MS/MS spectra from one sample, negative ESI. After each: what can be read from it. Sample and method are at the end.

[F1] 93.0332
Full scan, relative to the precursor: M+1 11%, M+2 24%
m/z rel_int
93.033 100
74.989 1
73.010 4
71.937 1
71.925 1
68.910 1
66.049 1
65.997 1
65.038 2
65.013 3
Precursor loses CO to 65.038. Low-mass fragments fit 65.038 C5H5-. Retention 0.4 min. Collision energy 35.

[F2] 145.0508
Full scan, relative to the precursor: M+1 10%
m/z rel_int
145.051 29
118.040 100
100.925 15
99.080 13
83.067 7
Ion C7H5N4-, likely [M-H]- of C7H6N4; structure open. This scan alone may not settle the call. Estimated probability 0.75. Retention 0.2 min. Collision energy 35.
Peak assignments: m/z 118.040 C6H4N3-; m/z 145.051 C7H5N4- (precursor)

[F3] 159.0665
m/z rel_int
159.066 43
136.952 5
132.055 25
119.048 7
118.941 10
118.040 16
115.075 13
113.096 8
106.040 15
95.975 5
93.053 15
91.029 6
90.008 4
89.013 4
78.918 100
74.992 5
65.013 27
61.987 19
Best ion formula, uncertain: C8H7N4-. This scan alone may not settle the call. Retention 0.1 min. Collision energy 35.

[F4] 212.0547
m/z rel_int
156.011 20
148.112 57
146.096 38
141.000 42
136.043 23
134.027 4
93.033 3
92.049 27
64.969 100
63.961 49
Best ion formula, uncertain: C9H10NO5-. The call may need more than this one scan. The spectrum may be mixed. Retention 0.3 min. Collision energy 35.

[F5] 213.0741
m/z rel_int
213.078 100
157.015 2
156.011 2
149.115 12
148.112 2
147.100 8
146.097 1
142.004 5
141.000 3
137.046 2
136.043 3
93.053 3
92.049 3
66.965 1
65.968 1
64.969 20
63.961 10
Low-mass fragments fit 92.049 C6H6N-. The spectrum may be mixed. Retention 0.2 min. Collision energy 35.

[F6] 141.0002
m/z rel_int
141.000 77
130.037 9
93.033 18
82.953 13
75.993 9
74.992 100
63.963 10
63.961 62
Reads as inorganic or metal-containing ion. This scan alone may not settle the call. Estimated probability 0.78. Retention 0.2 min. Collision energy 35.

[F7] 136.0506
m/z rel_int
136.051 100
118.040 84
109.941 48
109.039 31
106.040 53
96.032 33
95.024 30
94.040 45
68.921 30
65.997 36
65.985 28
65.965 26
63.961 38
Best ion formula, uncertain: C6H6N3O-. This scan alone may not settle the call. Estimated probability 0.78. Retention 0.1 min. Collision energy 35.
Peak assignments: m/z 65.997 C3NO-; m/z 94.040 C4H4N3-; m/z 95.024 C4H3N2O-; m/z 96.032 C4H4N2O-•; m/z 106.040 C5H4N3-; m/z 109.039 C5H5N2O-; m/z 118.040 C6H4N3-; m/z 136.051 C6H6N3O- (precursor)

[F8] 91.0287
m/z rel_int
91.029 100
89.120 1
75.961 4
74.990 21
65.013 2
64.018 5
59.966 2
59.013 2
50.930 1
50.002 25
Precursor loses HCN to 64.018. Low-mass fragments fit 64.018 C4H2N-. Retention 0.4 min. Collision energy 35.

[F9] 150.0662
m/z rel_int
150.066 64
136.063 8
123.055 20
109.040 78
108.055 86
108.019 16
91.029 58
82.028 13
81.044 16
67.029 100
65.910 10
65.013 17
Precursor loses HCN to 123.055, C2H2O to 108.055, C3H6 to 108.019. Tentative formulas, best first: C7H8N3O- (score 0.76, explains 95%). The first would be C7H9N3O as [M-H]-. Assuming C7H8N3O-: peaks explained: 123.055 C6H7N2O-, 109.040 C5H5N2O-, 108.055 C5H6N3-, 108.019 C4H2N3O-, 91.029 C5H3N2-, 82.028 C4H4NO-, 81.044 C4H5N2-, 67.029 C3H3N2-, 65.013 C3HN2-. Retention 0.2 min. Collision energy 35.

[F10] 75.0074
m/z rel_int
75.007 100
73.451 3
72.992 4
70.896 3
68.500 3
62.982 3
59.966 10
Reads as inorganic or metal-containing ion. Estimated probability 0.65. Retention 0.1 min. Collision energy 35.

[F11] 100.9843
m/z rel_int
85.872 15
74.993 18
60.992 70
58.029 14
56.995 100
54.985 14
Precursor loses CO2 to 56.995. Retention 0.1 min. Collision energy 35.

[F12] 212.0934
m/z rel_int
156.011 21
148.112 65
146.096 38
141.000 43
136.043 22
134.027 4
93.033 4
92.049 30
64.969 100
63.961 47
Low-mass fragments fit 148.112 C10H14N-, 146.096 C10H12N-, 92.049 C6H6N-. The spectrum may be mixed. Retention 0.2 min. Collision energy 35.

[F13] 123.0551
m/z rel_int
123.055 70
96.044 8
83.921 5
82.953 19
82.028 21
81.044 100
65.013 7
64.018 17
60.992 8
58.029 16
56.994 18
Precursor loses C2H2O to 81.044. Low-mass fragments fit 82.028 C4H4NO-, 81.044 C4H5N2-, 64.018 C4H2N-. The spectrum may be mixed. Retention 0.1 min. Collision energy 35.

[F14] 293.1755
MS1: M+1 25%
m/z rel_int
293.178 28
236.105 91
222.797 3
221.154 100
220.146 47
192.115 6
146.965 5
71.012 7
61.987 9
The ion is C17H25O4-. This scan alone may not settle the call. Retention 0.3 min. Collision energy 35.

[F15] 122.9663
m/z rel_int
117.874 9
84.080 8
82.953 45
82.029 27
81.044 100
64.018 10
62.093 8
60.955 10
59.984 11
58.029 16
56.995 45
Unassigned. Retention 0.3 min. Collision energy 35.

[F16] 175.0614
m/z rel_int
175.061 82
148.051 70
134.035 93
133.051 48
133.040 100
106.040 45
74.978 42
Ion C8H7N4O-, likely [M-H]- of C8H8N4O; structure open. This scan alone may not settle the call. Estimated probability 0.82. Retention 0.2 min. Collision energy 35.
Peak assignments: m/z 106.040 C5H4N3-; m/z 133.040 C7H5N2O-; m/z 133.051 C6H5N4-; m/z 134.035 C6H4N3O-; m/z 175.061 C8H7N4O- (precursor)

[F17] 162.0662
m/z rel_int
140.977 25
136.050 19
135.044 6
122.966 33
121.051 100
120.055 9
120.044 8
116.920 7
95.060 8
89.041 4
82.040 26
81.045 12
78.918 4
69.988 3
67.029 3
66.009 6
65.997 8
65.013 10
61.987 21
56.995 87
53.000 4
Low-mass fragments fit 95.060 C5H7N2-, 82.040 C3H4N3-, 81.045 C4H5N2-. Retention 0.1 min. Collision energy 35.

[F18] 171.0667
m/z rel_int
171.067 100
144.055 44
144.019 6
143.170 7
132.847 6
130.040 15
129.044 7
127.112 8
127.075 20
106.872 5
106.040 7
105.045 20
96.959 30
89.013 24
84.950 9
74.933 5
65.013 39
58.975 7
Best ion formula, uncertain: C9H7N4-. The call may need more than this one scan. Estimated probability 0.78. The spectrum may be mixed. Retention 0.1 min. Collision energy 35.
Peak assignments: m/z 65.013 C3HN2-; m/z 105.045 C6H5N2-; m/z 106.040 C5H4N3-; m/z 129.044 C8H5N2-; m/z 130.040 C7H4N3-; m/z 144.055 C8H6N3-; m/z 171.067 C9H7N4- (precursor)
Structure candidates for C9H8N4 [M-H]-, most likely first: 2-(2-phenylhydrazinyl)propanedinitrile, N#CC(C#N)NNc1ccccc1 (14%); CC(CC(C#N)C#N)C(C#N)C#N (in silico) (5%); 2-ethylpropane-1,1,3,3-tetracarbonitrile, CCC(C(C#N)C#N)C(C#N)C#N (4%); none of these (77%)

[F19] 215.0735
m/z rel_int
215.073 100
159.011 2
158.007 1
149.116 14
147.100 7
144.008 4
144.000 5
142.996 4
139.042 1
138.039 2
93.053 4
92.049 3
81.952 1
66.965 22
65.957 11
Precursor loses C4H8 to 159.011. Retention 0.1 min. Collision energy 35.

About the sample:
Acquired on: Q Exactive
Study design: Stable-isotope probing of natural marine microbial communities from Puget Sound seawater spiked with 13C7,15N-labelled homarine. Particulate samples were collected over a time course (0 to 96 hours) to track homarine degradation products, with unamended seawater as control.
Sample: setting: Puget Sound seawater, 8 m depth, summer; time: 96 hours; treatment: 13C7,15N-labelled homarine; latitude and longitude as deposited: 48.15 N, 123.01 W; material: marine particulate matter on filter; dose: 90 nM; method: HILIC negative mode DDA
Title: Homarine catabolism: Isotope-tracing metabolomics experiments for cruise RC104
